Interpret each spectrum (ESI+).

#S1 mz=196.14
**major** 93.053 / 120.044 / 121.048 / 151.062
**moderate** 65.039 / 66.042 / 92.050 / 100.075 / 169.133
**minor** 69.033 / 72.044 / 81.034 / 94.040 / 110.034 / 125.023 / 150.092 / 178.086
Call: By mass alone: 100.075 C5H10NO+. No formula scored well. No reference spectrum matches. RT 7.4 min.

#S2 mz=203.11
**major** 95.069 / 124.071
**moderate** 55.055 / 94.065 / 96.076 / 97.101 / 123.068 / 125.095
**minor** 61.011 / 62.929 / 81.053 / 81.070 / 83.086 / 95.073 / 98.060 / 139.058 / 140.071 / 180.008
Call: By mass alone: 97.101 C7H13+, 83.086 C6H11+, 55.055 C4H7+. No formula scored well. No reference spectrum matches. RT 7.3 min.

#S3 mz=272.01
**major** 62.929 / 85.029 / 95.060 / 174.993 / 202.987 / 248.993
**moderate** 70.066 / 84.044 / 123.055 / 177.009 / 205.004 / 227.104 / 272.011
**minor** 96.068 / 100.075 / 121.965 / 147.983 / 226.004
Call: By mass alone: 70.066 C4H8N+. No formula scored well. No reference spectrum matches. RT 7.5 min.

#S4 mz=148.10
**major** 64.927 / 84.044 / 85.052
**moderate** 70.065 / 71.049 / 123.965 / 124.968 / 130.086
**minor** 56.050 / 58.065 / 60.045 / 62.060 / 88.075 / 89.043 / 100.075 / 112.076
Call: No formula scored well. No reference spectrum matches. RT 7.6 min.

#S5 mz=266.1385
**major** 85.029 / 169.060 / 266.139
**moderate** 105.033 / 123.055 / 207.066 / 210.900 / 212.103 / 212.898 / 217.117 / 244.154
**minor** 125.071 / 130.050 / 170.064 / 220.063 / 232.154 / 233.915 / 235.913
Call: By mass alone: 130.050 C5H8NO3+, 85.029 C4H5O2+. No formula scored well. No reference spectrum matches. RT 7.5 min.

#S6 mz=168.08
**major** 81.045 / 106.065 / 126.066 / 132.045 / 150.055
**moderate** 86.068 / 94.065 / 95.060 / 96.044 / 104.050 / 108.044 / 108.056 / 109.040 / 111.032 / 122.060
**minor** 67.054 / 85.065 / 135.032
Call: By mass alone: 106.065 C7H8N+, 104.050 C7H6N+, 94.065 C6H8N+, 67.054 C5H7+. No formula scored well. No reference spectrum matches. RT 7.3 min.

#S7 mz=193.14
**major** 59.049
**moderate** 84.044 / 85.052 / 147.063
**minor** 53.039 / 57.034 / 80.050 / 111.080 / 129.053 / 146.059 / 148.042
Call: No formula scored well. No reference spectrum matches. RT 7.6 min.

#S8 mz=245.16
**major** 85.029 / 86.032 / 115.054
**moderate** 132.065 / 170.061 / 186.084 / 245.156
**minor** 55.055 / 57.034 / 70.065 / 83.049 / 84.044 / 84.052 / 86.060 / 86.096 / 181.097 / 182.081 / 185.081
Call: By mass alone: 132.065 C5H10NO3+, 86.096 C5H12N+. No formula scored well. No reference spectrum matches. RT 7.4 min.

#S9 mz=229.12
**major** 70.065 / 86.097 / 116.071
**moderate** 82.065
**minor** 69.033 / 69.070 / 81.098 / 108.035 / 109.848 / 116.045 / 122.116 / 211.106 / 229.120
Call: By mass alone: 116.071 C5H10NO2+, 86.097 C5H12N+, 82.065 C5H8N+, 70.065 C4H8N+, 69.033 C4H5O+. No formula scored well. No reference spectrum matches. RT 7.6 min.

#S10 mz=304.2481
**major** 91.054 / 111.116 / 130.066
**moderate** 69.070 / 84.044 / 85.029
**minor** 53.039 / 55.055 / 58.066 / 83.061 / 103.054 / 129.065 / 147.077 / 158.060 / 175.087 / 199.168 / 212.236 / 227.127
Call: By mass alone: 111.116 C8H15+, 103.054 C8H7+, 91.054 C7H7+, 85.029 C4H5O2+, 84.044 C4H6NO+, 69.070 C5H9+, 58.066 C3H8N+, 55.055 C4H7+. No formula scored well. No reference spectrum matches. RT 7.6 min.

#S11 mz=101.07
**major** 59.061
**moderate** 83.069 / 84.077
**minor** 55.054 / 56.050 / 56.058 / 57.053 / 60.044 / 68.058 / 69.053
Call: By mass alone: 60.044 C2H6NO+, 59.061 C2H7N2+. No formula scored well. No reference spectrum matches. RT 7.2 min.

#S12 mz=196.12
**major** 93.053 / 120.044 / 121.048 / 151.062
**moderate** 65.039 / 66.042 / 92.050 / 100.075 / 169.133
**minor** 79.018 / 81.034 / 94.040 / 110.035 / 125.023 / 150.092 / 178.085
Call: By mass alone: 110.035 C4H4N3O+. No formula scored well. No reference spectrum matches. RT 7.4 min.

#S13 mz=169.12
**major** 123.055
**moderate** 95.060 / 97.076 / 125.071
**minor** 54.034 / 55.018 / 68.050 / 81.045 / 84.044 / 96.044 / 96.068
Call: By mass alone: 125.071 C6H9N2O+, 97.076 C5H9N2+, 95.060 C5H7N2+. No formula scored well. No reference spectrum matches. RT 7.5 min.

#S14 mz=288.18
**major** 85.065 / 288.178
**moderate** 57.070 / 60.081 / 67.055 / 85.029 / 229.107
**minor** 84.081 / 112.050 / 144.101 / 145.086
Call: By mass alone: 145.086 C7H13O3+, 85.065 C5H9O+, 85.029 C4H5O2+, 67.055 C5H7+, 60.081 C3H10N+, 57.070 C4H9+. No formula scored well. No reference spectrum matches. RT 7.5 min.

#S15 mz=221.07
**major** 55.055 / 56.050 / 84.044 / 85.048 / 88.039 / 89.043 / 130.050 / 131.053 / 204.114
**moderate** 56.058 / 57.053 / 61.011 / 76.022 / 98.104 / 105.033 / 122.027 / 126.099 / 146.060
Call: By mass alone: 130.050 C5H8NO3+, 88.039 C3H6NO2+, 84.044 C4H6NO+, 56.050 C3H6N+, 55.055 C4H7+. No formula scored well. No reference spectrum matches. RT 7.4 min.

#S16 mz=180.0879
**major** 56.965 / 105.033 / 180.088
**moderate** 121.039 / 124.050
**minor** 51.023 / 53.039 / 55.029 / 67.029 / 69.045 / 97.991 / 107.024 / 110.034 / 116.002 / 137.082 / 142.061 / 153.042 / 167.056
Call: By mass alone: 137.082 C6H9N4+, 124.050 C5H6N3O+, 110.034 C4H4N3O+, 69.045 C3H5N2+, 67.029 C3H3N2+, 55.029 C2H3N2+. No formula scored well. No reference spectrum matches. RT 7.4 min.

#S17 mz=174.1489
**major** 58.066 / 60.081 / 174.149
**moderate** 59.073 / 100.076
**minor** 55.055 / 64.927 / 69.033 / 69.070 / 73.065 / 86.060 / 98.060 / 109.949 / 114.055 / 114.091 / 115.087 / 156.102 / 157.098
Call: By mass alone: 115.087 C5H11N2O+, 114.091 C6H12NO+, 100.076 C5H10NO+, 86.060 C4H8NO+, 73.065 C4H9O+, 69.070 C5H9+, 60.081 C3H10N+, 58.066 C3H8N+, 55.055 C4H7+. No formula scored well. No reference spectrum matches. RT 7.3 min.

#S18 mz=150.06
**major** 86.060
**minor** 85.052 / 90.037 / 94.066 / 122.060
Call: By mass alone: 86.060 C4H8NO+. No formula scored well. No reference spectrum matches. RT 7.4 min.

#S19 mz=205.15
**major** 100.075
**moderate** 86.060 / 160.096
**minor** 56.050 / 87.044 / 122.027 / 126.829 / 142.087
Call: No formula scored well. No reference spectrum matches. RT 7.6 min.

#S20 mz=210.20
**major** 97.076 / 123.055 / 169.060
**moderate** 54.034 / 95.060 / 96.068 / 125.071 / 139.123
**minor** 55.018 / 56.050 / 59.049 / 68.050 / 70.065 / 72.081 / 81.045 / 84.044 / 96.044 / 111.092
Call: No formula scored well. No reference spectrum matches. RT 7.6 min.

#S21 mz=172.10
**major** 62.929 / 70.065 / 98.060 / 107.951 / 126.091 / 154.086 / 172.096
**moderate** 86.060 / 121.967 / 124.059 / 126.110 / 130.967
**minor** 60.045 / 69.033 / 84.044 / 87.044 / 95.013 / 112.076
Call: No formula scored well. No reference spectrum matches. RT 7.4 min.

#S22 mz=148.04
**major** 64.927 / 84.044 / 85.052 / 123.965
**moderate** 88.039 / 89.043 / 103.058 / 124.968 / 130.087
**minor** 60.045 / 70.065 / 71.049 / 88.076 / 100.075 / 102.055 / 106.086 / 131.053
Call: By mass alone: 84.044 C4H6NO+, 70.065 C4H8N+. No formula scored well. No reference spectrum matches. RT 7.5 min.

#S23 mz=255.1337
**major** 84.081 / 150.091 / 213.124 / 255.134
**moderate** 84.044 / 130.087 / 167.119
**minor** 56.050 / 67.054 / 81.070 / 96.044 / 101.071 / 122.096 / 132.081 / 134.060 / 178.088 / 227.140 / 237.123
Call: By mass alone: 150.091 C9H12NO+, 130.087 C6H12NO2+, 84.081 C5H10N+, 84.044 C4H6NO+, 56.050 C3H6N+. No formula scored well. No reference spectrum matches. RT 7.6 min.

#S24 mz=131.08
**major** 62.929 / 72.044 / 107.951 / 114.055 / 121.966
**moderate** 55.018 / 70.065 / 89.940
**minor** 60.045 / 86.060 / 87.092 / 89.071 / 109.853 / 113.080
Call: By mass alone: 114.055 C5H8NO2+, 87.092 C4H11N2+, 86.060 C4H8NO+, 72.044 C3H6NO+, 70.065 C4H8N+, 55.018 C3H3O+. No formula scored well. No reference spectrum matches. RT 7.5 min.

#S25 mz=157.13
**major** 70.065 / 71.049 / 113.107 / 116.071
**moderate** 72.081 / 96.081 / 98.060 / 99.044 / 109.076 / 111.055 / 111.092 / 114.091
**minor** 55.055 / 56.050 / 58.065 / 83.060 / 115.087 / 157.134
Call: By mass alone: 113.107 C6H13N2+, 83.060 C4H7N2+. No formula scored well. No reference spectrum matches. RT 7.4 min.

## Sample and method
Sample origin: Homo sapiens
Acquired on: Q Exactive
Study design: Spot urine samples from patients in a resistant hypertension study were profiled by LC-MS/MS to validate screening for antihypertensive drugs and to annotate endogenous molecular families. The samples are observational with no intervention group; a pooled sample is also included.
This injection: material: urine; clinical group: resistant hypertension patients; smoking: ExSmoker; extract: chloroform/methanol/water (1:3:1); method: pHILIC, Q Exactive, positive mode MS/MS
Project: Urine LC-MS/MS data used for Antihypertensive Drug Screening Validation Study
